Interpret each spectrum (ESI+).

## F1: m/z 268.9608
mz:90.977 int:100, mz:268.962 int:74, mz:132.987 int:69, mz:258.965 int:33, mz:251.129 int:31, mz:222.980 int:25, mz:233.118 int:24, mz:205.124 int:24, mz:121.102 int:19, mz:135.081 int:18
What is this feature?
Reads as inorganic or metal-containing ion. This scan alone may not settle the call. Estimated probability 0.78. Eluted at 0.6 min.

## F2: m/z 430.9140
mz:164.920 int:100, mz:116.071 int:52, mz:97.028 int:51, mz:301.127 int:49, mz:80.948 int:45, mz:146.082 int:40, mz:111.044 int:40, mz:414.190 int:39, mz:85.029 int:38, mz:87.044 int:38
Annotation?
Reads as inorganic or metal-containing ion. This scan alone may not settle the call. Estimated probability 0.78. Eluted at 0.6 min.

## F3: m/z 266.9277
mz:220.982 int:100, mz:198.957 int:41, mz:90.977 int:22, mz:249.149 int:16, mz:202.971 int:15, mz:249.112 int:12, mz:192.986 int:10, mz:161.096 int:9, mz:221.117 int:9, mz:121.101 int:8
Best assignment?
Reads as inorganic or metal-containing ion. This scan alone may not settle the call. Estimated probability 0.78. Eluted at 0.6 min.

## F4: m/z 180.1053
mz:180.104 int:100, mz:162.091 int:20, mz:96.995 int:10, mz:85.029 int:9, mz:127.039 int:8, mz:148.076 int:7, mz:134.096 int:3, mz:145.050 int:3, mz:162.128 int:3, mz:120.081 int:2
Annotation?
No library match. Formula: undetermined. Eluted at 0.6 min.

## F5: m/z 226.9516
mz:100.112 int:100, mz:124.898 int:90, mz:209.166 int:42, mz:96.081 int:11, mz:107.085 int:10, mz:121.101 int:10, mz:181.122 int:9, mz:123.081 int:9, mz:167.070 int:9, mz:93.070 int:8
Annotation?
Probably not a sample metabolite as such: salt cluster ion, C3H3O6Na4+. This scan alone may not settle the call. Estimated probability 0.95. Eluted at 0.6 min.

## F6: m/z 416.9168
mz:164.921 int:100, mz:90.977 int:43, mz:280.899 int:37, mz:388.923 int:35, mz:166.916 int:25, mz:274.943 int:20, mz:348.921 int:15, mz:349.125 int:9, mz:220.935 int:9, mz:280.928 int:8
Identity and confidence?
Reads as inorganic or metal-containing ion. Estimated probability 0.80. Eluted at 0.6 min.

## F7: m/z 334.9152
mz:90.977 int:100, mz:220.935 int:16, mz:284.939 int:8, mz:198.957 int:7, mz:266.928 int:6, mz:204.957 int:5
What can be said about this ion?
Reads as inorganic or metal-containing ion. Estimated probability 0.80. Eluted at 0.6 min.

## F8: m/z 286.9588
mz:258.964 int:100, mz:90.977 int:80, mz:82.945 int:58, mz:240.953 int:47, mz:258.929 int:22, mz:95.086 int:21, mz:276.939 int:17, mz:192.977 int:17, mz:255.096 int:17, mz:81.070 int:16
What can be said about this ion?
Reads as inorganic or metal-containing ion. This scan alone may not settle the call. Estimated probability 0.78. Eluted at 0.6 min.

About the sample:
Source given for the study: environmental samples
Acquired on: Q Exactive
Study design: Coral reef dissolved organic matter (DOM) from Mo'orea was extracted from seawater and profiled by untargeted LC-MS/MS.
Method: Q Exactive LC-MS/MS, PPL extract
Material: seawater DOM (PPL extract)
Setting: coral reef, Mo'orea
Project: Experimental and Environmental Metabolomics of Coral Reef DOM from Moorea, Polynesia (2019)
